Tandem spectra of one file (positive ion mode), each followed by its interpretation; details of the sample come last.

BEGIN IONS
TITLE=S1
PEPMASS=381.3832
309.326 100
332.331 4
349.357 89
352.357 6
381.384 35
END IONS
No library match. Candidate ion formulas, none certain: C24H49N2O+ (100% of fragment height). The first would be C24H48N2O as [M+H]+. Under C24H49N2O+: main product ions: 352.357 C23H46NO+, 349.357 C23H45N2+, 332.331 C23H42N+, 309.326 C20H41N2+. Losses from the precursor: CH4O to 349.357. RT = 37.5 min

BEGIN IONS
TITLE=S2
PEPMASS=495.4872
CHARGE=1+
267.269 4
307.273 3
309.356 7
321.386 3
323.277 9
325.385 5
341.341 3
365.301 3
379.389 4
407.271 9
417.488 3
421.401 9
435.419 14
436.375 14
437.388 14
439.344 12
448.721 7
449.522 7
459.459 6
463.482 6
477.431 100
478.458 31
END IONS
Ion formula probably C31H63N2O2+. A better scan would help confirm this. Much of the strong signal is not assigned to this ion. RT = 37.7 min

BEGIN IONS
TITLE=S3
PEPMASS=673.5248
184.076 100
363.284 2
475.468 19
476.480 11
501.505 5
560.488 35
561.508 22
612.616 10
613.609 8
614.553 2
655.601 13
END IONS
Likely the lipid SM 32:2;O2 (C37H73N2O6P, [M+H]+). RT = 37.7 min.
Peak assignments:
- m/z 501.505 C35H65O+ (C2H9N2O5P lost)
- m/z 476.480 C32H62NO+ (C5H12NO5P lost)
- m/z 184.076 C12H10NO+

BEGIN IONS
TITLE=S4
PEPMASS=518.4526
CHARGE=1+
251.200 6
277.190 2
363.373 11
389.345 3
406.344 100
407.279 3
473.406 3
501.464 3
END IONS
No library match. Candidate ion formulas, none certain: C33H60NO3+ (47% of fragment height). RT = 37.8 min

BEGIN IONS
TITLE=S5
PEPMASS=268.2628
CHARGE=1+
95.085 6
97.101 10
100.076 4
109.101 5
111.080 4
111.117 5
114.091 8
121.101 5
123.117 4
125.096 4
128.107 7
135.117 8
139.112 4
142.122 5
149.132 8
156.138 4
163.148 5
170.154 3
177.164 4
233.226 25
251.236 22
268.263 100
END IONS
A weak lead: FA 17:1 amide, C17H33NO, [M+H]+. RT = 37.8 min.
Peak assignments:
- m/z 268.263 precursor
- m/z 251.236 C17H31O+ (NH3 lost)
- m/z 233.226 C17H29+ (H2O + NH3 lost)
- m/z 170.154 C10H20NO+ (C7H14 lost)
- m/z 156.138 C9H18NO+ (C8H16 lost)
- m/z 142.122 C8H16NO+ (C9H18 lost)
- m/z 139.112 C9H15O+ (C8H19N lost)
- m/z 135.117 C10H15+ (C7H19NO lost)
- m/z 128.107 C7H14NO+ (C10H20 lost)
- m/z 125.096 C8H13O+ (C9H21N lost)
- m/z 123.117 C9H15+ (C8H19NO lost)
- m/z 121.101 C9H13+ (C8H21NO lost)
- m/z 114.091 C6H12NO+ (C11H22 lost)
- m/z 111.117 C8H15+ (C9H19NO lost)
- m/z 111.080 C7H11O+ (C10H23N lost)
- m/z 109.101 C8H13+ (C9H21NO lost)
- m/z 100.076 C5H10NO+ (C12H24 lost)
- m/z 97.101 C7H13+ (C10H21NO lost)
- m/z 95.085 C7H11+ (C10H23NO lost)

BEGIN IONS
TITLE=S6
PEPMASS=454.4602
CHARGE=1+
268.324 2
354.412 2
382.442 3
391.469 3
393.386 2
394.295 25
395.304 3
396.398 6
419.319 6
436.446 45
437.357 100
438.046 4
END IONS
Ion formula probably C29H60NO2+. Much of the strong signal is not assigned to this ion. RT = 37.8 min

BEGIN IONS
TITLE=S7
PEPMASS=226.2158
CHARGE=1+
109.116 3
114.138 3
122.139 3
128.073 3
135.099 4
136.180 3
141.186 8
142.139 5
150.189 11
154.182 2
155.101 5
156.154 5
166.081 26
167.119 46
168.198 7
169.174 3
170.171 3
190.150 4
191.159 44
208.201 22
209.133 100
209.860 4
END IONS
Ion formula probably C14H28NO+. Much of the strong signal is not assigned to this ion. RT = 37.8 min

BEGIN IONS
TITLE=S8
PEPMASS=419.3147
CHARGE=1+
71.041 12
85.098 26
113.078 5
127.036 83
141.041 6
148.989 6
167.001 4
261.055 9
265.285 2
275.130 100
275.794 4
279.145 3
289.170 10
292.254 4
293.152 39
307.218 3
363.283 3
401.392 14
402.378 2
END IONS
Ion formula probably C26H43O4+. Much of the strong signal is not assigned to this ion. RT = 37.9 min

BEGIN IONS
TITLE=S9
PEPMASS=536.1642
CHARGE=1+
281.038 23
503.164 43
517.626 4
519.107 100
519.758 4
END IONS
Likely siloxane background ion. A better scan would help confirm this. RT = 38.0 min

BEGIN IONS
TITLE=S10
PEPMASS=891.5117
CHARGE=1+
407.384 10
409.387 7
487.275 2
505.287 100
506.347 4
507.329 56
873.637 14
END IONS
Ion C50H77NaO10P+, likely [M+Na]+ of C50H77O10P; structure open. Class: Glycerophospholipids. A better scan would help confirm this. RT = 38.1 min.
Peak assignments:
- m/z 407.384 C25H52NaO2+

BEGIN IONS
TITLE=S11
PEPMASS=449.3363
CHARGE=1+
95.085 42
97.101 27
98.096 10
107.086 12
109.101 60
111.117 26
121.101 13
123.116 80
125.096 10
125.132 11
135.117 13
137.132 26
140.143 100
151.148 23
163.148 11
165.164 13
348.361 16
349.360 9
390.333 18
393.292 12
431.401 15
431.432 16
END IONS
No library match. Candidate ion formulas, none certain: C26H45N2O4+ (83% of fragment height). The first would be C26H44N2O4 as [M+H]+. Under C26H45N2O4+: assigned ions: 165.164 C12H21+, 163.148 C12H19+, 151.148 C11H19+, 140.143 C9H18N+, 137.132 C10H17+, 135.117 C10H15+, 125.132 C9H17+, 125.096 C8H13O+, 123.116 C9H15+, 121.101 C9H13+, 111.117 C8H15+, 109.101 C8H13+, 107.086 C8H11+, 98.096 C6H12N+, 97.101 C7H13+, 95.085 C7H11+. RT = 38.2 min

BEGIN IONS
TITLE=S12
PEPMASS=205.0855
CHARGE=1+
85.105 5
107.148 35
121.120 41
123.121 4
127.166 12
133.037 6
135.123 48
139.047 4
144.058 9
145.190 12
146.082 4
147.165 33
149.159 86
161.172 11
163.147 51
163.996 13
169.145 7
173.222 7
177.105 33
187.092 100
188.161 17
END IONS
Ion formula probably C12H13O3+. A better scan would help confirm this. Much of the strong signal is not assigned to this ion. RT = 38.3 min

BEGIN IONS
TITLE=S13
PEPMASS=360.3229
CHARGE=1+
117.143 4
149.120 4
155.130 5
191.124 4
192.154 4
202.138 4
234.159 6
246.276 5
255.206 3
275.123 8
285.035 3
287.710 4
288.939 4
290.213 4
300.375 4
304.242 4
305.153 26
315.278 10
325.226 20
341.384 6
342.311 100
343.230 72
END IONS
Ion formula probably C22H43NNaO+. This ion alone may not settle the call. RT = 38.3 min

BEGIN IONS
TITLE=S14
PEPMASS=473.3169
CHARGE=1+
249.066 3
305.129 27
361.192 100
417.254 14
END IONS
Ion C29H46O3P+, likely [M+H]+ of C29H45O3P; structure open. Class: Benzene and substituted derivatives. RT = 38.4 min.
Peak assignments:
- m/z 417.254 C25H38O3P+ (C4H8 lost)
- m/z 361.192 C21H30O3P+ (C8H16 lost)
- m/z 305.129 C17H22O3P+ (C12H24 lost)
Possible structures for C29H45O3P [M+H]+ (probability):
- bis(2,4-ditert-butylphenyl) methyl phosphite, COP(Oc1ccc(C(C)(C)C)cc1C(C)(C)C)Oc1ccc(C(C)(C)C)cc1C(C)(C)C (0.30)
- CC(C)(C)c1ccc(OP(C)(=O)Oc2ccc(C(C)(C)C)cc2C(C)(C)C)c(C(C)(C)C)c1 (0.16)
- not listed (0.54)

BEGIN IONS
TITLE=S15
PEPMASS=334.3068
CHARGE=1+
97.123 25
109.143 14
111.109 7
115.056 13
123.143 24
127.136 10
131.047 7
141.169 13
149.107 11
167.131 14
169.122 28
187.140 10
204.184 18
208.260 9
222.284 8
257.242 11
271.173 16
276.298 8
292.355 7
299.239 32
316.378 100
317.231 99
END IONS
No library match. No confident formula. RT = 38.5 min

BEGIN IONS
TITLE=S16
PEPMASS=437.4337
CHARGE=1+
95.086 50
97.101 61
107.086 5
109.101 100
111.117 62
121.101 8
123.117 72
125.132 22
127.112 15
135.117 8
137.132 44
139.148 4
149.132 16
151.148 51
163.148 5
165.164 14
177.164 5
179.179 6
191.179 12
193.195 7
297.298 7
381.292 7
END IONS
Ion C29H57O2+, likely [M+H]+ of C29H56O2; structure open. RT = 38.5 min.
Peak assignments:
- m/z 193.195 C14H25+
- m/z 191.179 C14H23+
- m/z 179.179 C13H23+
- m/z 177.164 C13H21+
- m/z 165.164 C12H21+
- m/z 163.148 C12H19+
- m/z 151.148 C11H19+
- m/z 149.132 C11H17+
- m/z 139.148 C10H19+
- m/z 137.132 C10H17+
- m/z 135.117 C10H15+
- m/z 127.112 C8H15O+
- m/z 125.132 C9H17+
- m/z 123.117 C9H15+
- m/z 121.101 C9H13+
- m/z 111.117 C8H15+
- m/z 109.101 C8H13+
- m/z 107.086 C8H11+
- m/z 97.101 C7H13+
- m/z 95.086 C7H11+

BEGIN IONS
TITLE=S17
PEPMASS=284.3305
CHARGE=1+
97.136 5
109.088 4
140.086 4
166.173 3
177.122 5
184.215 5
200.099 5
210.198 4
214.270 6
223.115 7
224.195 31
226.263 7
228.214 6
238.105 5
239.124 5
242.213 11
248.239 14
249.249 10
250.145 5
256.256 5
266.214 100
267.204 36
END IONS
Ion formula probably C19H42N+. Much of the strong signal is not assigned to this ion. RT = 38.6 min

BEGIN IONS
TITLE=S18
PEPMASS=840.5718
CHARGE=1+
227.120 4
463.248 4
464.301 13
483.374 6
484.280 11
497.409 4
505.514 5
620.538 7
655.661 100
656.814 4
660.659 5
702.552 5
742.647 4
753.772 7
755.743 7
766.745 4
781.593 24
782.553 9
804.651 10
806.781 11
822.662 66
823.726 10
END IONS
Ion formula probably C46H83NO10P+. Much of the strong signal is not assigned to this ion. RT = 38.8 min

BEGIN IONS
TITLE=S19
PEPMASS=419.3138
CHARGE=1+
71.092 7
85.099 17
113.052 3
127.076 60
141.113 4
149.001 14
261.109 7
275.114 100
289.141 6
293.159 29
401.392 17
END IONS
Ion formula probably C26H43O4+. A better scan would help confirm this. Much of the strong signal is not assigned to this ion. RT = 39.0 min

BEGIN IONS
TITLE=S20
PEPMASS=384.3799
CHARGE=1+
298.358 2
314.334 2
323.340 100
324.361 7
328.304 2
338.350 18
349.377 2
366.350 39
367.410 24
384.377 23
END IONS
Ion formula C24H50NO2+; adduct and structure open. A better scan would help confirm this. Much of the strong signal is not assigned to this ion. RT = 39.0 min

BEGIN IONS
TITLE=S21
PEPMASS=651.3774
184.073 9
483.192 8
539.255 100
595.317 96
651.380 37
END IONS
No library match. Candidate ion formulas, none certain: C28H59O16+ (96% of fragment height). Losses from the precursor: C4H8 to 595.317. RT = 39.0 min

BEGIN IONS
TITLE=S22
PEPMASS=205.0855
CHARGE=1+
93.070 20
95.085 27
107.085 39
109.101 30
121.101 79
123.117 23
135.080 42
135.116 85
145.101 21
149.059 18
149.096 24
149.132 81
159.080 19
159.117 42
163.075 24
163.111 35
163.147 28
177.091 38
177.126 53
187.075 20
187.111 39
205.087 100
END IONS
Ion formula C12H13O3+; adduct and structure open. RT = 39.3 min

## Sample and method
Species: Homo sapiens
Mass spectrometer: LTQ Orbitrap Velos
Study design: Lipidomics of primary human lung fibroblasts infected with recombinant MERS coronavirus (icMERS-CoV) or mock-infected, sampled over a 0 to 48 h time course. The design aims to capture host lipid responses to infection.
This injection: time: 48 h; treatment: mock infection (control); method: lipidomics LC-MS/MS, HSST3 column, positive mode; material: primary lung fibroblasts
Title: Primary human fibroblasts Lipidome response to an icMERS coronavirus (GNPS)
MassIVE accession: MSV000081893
